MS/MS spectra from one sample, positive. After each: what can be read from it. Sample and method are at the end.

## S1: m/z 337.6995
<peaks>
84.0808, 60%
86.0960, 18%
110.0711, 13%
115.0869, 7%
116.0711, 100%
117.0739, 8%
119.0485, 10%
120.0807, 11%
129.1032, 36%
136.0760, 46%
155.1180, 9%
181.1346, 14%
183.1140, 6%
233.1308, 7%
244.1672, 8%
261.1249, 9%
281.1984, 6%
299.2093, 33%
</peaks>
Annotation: By mass alone: 136.0760 C8H10NO+, 120.0807 C8H10N+, 116.0711 C5H10NO2+, 115.0869 C5H11N2O+, 86.0960 C5H12N+, 84.0808 C5H10N+. Commonly read as 136.0760 (tyrosine immonium), 86.0960 (leucine or isoleucine immonium), 84.0808 (lysine or pipecolate immonium), though other structures fit. tR 2.3 min.

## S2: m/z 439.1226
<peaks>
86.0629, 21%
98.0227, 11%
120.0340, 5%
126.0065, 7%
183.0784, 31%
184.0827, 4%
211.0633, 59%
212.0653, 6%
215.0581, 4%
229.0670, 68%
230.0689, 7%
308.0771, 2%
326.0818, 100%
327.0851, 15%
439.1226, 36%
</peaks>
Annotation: Ranked ion formulas (unconfirmed): C14H24N4O10P+ 0.09. tR 2.5 min.

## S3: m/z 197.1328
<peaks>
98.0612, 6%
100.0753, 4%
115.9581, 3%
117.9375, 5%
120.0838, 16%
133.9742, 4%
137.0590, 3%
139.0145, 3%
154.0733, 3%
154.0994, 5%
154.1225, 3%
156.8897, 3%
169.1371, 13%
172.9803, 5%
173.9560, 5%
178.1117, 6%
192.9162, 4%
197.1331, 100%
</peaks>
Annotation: Precursor loses CO to 169.1371. tR 6.4 min.

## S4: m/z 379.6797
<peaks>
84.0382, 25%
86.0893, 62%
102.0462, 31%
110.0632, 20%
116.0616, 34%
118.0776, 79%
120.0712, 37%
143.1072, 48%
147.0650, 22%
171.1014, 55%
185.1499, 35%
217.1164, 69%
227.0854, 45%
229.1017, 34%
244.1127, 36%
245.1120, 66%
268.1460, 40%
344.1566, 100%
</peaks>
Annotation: By mass alone: 143.1072 C8H15O2+. tR 2.7 min.

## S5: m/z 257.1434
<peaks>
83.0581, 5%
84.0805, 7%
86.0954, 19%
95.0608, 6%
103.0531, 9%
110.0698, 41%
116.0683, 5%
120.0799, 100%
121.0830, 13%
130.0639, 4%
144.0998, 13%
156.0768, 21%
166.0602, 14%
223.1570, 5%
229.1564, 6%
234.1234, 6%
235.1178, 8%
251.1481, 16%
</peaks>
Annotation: By mass alone: 95.0608 C5H7N2+, 86.0954 C5H12N+, 84.0805 C5H10N+. Commonly read as 86.0954 (leucine or isoleucine immonium), though other structures fit. tR 2.3 min.

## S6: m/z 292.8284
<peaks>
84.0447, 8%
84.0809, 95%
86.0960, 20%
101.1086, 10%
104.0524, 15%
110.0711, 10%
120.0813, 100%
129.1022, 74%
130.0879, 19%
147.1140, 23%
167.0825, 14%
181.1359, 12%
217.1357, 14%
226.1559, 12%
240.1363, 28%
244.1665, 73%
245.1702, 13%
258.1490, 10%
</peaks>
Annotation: By mass alone: 86.0960 C5H12N+, 84.0809 C5H10N+, 84.0447 C4H6NO+. Commonly read as 86.0960 (leucine or isoleucine immonium), 84.0809 (lysine or pipecolate immonium), though other structures fit. tR 2.3 min.

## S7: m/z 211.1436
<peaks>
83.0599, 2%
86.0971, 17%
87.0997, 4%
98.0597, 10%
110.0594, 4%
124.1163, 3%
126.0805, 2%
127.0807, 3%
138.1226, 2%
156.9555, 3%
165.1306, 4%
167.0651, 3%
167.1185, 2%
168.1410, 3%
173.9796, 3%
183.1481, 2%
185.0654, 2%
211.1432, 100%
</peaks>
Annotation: C11H19N2O2+; most likely C11H18N2O2 as [M+H]+. No structure assigned. (p = 0.73). tR 6.6 min.
Fragment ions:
83.0599 C4H7N2+ loss of C7H12O2
86.0971 C5H12N+ loss of C6H7NO2
98.0597 C5H8NO+ loss of C6H11NO
110.0594 C6H8NO+ loss of C5H11NO
167.1185 C9H15N2O+ loss of C2H4O
183.1481 C10H19N2O+ loss of CO
211.1432 C11H19N2O2+ (precursor)

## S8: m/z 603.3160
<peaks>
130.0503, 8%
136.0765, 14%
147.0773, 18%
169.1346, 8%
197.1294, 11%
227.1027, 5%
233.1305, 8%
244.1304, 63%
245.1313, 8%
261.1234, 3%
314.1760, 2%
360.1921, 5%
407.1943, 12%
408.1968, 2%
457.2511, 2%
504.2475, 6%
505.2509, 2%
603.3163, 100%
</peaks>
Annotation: [M+H]+ of C29H42N6O8; probably CC(C)C(N)C(=O)N1CCCC1C(=O)NC(Cc1ccc(O)cc1)C(=O)N1CCCC1C(=O)NC(CCC(N)=O)C(=O)O or a near isomer. Likely class: Polypeptides. (p = 0.77). tR 2.3 min.
Structure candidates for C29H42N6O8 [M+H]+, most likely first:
CC(C)C(N)C(=O)N1CCCC1C(=O)NC(Cc1ccc(O)cc1)C(=O)N1CCCC1C(=O)NC(CCC(N)=O)C(=O)O 0.77
none of these 0.23
Fragment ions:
130.0503 C5H8NO3+
136.0765 C8H10NO+
197.1294 C10H17N2O2+
233.1305 C18H17+
261.1234 C14H17N2O3+
603.3163 C29H43N6O8+ (precursor)

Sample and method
Mass spectrometer: maXis
Study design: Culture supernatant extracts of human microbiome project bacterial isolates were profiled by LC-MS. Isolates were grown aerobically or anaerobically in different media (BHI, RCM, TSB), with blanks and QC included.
Run type: blank
Method: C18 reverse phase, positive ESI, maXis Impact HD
Title: HMP cultures full set
MassIVE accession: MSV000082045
